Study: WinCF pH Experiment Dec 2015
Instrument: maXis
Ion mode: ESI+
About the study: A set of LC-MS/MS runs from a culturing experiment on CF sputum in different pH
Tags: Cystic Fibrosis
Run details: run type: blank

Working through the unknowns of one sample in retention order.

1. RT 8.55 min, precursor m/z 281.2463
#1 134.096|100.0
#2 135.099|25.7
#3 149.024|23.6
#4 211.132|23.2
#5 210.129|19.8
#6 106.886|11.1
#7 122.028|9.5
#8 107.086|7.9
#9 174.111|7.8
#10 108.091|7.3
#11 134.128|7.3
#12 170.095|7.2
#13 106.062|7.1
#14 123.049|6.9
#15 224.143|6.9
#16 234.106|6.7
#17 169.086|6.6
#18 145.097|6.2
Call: By mass alone: 107.086 C8H11+. Formula: undetermined. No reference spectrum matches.

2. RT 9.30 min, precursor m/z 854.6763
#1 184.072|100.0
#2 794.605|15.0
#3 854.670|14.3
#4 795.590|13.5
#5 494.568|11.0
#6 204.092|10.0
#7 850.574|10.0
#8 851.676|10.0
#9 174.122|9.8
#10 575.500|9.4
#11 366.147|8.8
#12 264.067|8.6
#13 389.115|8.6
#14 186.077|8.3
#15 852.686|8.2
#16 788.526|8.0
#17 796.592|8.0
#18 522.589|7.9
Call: Best ion formula, uncertain: C49H94N2O7P+.

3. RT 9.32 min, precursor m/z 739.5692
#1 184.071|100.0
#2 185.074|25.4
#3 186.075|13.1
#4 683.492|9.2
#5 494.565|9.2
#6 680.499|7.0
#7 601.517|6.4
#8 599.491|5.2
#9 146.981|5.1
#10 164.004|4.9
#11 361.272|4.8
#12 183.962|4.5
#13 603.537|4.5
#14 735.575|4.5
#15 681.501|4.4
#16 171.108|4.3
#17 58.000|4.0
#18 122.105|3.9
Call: C42H80N2O6P+; most likely C42H79N2O6P as [M+H]+. No structure assigned. Confidence 0.82.
Fragment ions: 361.272 C23H37O3+; 494.565 C34H72N+; 680.499 C39H71NO6P+ (loss of C3H9N)

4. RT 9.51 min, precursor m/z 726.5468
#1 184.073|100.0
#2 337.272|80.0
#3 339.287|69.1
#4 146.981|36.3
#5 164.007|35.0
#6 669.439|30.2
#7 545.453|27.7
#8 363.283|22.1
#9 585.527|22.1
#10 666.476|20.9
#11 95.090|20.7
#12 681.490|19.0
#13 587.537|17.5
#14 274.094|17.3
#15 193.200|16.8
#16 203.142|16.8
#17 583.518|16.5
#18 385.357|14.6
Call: Precursor loses C2H7N to 681.490, C2H8NO4P to 585.527. Formula: undetermined. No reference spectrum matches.

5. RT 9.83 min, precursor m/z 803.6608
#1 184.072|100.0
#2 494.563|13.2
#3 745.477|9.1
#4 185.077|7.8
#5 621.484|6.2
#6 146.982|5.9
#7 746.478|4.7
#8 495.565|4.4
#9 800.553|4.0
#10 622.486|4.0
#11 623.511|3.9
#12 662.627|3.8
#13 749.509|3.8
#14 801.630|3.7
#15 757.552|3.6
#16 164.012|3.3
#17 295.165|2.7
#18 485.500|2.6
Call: Best ion formula, uncertain: C45H92N2O7P+. Confidence 0.75.
Fragment ions: 494.563 C34H72N+; 621.484 C34H70O7P+

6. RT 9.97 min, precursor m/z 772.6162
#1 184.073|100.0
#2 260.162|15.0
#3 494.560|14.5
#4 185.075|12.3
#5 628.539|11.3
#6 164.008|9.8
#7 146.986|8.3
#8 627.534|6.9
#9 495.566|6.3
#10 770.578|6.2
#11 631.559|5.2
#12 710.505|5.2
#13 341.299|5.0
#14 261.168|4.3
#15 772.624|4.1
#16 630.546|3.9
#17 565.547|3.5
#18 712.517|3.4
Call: Probably PC O-36:2, C44H86NO7P, as [M+H]+. Confidence 0.78.
Fragment ions: 260.162 C16H22NO2+; 494.560 C34H72N+; 627.534 C41H71O4+; 628.539 C37H75NO4P+; 772.624 C44H87NO7P+ (precursor)

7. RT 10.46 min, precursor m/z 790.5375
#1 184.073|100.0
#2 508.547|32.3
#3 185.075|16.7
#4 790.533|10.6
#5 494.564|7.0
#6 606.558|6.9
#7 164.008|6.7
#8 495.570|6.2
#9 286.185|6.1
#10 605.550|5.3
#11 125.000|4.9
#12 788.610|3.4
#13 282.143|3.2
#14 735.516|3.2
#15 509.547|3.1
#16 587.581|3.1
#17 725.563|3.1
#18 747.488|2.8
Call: Best ion formula, uncertain: C45H77NO8P+. Confidence 0.58.
Fragment ions: 125.000 C2H6O4P+; 508.547 C34H70NO+; 605.550 C39H73O4+; 606.558 C42H72NO+; 790.533 C45H77NO8P+ (precursor)

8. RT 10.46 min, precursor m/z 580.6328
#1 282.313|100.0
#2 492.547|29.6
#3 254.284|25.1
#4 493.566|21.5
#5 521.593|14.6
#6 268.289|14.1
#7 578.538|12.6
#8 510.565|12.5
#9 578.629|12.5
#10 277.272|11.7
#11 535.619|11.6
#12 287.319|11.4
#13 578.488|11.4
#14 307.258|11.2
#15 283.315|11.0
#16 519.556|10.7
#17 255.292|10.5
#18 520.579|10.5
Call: Candidate ion formulas, none certain: C39H82NO+ 0.19. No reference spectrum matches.

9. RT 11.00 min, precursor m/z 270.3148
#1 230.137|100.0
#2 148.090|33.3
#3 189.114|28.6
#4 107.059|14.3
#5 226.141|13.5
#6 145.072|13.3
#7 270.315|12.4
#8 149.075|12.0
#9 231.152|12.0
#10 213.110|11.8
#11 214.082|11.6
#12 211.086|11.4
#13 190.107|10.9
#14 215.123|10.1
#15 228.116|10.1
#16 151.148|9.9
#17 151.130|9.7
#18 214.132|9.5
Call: Best ion formula, uncertain: C18H40N+. Much of the strong signal is not assigned to this ion.

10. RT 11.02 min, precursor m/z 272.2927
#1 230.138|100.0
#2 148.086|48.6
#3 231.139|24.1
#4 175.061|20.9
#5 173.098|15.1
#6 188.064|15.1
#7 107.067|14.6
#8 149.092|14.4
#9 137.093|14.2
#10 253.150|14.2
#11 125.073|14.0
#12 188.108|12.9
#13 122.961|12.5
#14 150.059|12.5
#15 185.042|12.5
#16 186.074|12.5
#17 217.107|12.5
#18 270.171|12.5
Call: Best ion formula, uncertain: C17H38NO+. Much of the strong signal is not assigned to this ion.

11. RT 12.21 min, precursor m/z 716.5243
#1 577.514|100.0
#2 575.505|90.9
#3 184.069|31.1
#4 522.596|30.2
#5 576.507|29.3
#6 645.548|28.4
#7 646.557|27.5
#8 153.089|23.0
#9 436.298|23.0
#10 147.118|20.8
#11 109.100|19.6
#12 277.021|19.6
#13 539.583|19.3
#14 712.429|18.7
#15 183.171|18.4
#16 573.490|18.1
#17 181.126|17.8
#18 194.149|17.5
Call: Precursor loses C2H8NO4P to 575.505. By mass alone: 109.100 C8H13+. Formula: undetermined. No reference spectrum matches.
